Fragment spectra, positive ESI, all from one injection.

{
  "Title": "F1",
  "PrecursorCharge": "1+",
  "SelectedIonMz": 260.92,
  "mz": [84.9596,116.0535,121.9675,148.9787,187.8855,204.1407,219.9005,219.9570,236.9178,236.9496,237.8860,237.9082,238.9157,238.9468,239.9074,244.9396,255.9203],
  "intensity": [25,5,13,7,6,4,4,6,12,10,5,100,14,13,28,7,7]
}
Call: Reads as inorganic or metal-containing ion. RT = 1.4 min

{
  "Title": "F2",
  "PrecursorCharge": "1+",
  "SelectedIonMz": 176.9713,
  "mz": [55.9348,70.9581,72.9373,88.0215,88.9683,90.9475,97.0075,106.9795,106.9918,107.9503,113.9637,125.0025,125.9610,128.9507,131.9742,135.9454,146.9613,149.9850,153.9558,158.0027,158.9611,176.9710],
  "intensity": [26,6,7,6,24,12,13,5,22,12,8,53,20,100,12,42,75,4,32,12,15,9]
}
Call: Reads as inorganic or metal-containing ion. RT = 1.3 min

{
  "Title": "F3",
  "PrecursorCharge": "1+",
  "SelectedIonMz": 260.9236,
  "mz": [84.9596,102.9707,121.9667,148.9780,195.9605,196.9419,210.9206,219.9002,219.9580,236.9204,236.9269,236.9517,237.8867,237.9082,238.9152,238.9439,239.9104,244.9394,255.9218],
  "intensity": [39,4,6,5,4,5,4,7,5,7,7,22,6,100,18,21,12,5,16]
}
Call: Reads as inorganic or metal-containing ion. RT = 1.2 min

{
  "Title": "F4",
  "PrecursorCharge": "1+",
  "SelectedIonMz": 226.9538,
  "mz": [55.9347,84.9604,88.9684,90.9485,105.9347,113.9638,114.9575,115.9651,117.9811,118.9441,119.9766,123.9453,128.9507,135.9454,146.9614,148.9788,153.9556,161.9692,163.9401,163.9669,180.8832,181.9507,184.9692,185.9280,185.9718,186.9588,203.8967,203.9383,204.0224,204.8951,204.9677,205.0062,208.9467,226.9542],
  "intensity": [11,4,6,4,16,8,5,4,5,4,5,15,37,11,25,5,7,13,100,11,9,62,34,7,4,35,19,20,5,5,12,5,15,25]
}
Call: Reads as inorganic or metal-containing ion. RT = 1.4 min

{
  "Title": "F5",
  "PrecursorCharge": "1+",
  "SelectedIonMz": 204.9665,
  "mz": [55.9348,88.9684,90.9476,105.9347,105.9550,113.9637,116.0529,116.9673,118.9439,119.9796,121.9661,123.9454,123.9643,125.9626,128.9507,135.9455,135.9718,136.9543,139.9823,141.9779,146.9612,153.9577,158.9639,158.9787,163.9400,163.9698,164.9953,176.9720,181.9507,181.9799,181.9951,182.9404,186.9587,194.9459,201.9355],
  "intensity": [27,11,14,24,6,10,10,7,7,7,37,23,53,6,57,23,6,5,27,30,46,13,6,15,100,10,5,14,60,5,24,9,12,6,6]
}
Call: Reads as inorganic or metal-containing ion. RT = 1.4 min

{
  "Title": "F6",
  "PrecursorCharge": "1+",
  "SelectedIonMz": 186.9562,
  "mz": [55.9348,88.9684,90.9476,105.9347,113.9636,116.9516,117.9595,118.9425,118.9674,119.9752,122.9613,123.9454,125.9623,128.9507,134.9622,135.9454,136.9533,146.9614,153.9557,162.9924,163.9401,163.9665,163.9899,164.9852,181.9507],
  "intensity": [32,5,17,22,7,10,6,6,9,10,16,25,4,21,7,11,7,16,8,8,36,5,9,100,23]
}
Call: Reads as inorganic or metal-containing ion. RT = 1.3 min

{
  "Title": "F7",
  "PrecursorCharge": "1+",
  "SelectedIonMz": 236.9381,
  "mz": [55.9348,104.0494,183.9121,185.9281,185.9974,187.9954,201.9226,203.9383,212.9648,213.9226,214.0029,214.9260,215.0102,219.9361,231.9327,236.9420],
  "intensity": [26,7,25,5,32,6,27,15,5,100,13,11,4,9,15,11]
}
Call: Reads as inorganic or metal-containing ion. RT = 1.2 min

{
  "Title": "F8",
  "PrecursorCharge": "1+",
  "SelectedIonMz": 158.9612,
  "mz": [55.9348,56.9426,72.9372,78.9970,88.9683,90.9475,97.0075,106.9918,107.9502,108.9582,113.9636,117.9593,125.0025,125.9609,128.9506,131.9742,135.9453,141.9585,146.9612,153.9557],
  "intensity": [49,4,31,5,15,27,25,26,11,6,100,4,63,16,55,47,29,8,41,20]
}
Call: Reads as inorganic or metal-containing ion. RT = 1.4 min

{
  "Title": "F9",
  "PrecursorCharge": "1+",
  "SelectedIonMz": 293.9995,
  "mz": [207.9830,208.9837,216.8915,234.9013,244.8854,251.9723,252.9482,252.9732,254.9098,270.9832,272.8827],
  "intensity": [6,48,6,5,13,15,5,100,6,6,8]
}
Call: Reads as inorganic or metal-containing ion. RT = 1.4 min

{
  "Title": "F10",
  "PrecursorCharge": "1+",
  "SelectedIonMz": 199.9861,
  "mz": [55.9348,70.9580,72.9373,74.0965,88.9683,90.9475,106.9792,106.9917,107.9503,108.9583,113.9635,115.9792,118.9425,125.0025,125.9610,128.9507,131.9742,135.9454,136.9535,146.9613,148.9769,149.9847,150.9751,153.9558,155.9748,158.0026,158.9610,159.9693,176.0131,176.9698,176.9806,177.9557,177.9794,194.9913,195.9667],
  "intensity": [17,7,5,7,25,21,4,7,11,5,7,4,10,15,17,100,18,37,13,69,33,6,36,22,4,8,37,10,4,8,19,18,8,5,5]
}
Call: Reads as inorganic or metal-containing ion. RT = 1.3 min

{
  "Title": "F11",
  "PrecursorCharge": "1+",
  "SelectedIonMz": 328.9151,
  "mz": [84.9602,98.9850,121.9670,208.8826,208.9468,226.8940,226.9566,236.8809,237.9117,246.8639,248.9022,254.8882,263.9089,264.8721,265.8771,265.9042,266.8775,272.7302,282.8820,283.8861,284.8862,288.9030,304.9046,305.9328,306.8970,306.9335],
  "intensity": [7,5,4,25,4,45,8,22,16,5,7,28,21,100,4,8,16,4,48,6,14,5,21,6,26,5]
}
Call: Reads as inorganic or metal-containing ion. RT = 1.4 min

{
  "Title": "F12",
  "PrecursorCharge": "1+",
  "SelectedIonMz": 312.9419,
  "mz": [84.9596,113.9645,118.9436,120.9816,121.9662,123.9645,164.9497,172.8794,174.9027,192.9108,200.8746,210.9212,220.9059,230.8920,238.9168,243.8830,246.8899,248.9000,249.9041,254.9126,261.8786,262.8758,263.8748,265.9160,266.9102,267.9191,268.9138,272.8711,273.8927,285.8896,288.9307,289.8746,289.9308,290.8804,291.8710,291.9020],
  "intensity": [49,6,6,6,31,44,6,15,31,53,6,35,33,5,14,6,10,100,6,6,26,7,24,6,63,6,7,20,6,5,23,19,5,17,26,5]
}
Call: Reads as inorganic or metal-containing ion. RT = 1.5 min

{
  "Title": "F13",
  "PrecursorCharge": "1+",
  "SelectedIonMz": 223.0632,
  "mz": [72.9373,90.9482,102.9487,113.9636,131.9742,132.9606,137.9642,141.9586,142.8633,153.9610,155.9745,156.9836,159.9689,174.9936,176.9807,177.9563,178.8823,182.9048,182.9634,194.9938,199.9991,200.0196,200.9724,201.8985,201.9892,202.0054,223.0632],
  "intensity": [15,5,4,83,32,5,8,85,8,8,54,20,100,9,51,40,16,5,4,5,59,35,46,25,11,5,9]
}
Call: Reads as inorganic or metal-containing ion. A better scan would help confirm this. RT = 1.4 min

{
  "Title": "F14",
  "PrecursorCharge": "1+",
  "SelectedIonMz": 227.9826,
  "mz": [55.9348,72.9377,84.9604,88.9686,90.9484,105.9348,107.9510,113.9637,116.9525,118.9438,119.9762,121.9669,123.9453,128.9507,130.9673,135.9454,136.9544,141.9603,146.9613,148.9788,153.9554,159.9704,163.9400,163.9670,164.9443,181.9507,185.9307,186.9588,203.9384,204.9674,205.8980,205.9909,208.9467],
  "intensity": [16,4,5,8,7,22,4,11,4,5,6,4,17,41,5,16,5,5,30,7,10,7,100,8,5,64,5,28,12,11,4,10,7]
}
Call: Reads as inorganic or metal-containing ion. RT = 1.3 min

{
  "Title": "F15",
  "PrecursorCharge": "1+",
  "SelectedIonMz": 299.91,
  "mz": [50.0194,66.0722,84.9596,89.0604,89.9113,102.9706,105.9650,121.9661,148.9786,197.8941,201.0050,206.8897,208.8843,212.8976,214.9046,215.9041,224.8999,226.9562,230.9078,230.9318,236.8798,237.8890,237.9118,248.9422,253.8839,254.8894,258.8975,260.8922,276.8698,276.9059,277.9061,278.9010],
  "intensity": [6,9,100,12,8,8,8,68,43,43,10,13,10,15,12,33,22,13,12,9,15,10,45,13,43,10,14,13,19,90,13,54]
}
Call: Reads as inorganic or metal-containing ion. A better scan would help confirm this. RT = 1.2 min

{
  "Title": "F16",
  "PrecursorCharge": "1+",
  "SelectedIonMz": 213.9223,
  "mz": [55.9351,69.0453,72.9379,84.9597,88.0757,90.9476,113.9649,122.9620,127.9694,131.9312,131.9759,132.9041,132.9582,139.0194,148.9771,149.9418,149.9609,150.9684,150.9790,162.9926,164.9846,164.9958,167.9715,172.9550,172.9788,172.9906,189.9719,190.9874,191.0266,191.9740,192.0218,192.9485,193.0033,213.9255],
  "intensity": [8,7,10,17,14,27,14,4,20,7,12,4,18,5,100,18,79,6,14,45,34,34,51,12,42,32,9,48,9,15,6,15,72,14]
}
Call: Reads as inorganic or metal-containing ion. RT = 1.3 min

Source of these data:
Acquired on: Q Exactive
Preparation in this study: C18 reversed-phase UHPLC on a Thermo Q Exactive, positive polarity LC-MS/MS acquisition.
Sample: method: C18 RP-UHPLC, positive mode, Q Exactive; run type: pooled QC
Study: ONR HumanStudy
Accession: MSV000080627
